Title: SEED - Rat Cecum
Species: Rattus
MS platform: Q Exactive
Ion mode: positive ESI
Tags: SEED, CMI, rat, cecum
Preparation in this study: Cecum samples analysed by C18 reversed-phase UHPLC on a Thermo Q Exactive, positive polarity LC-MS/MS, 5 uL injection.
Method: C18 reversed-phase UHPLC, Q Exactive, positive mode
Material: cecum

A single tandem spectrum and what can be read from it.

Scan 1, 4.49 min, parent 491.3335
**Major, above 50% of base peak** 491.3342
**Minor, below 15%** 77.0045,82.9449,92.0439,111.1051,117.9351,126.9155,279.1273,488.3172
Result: Best ion formula, uncertain: C27H48NaO6+. Another ion of the same compound would help confirm this.
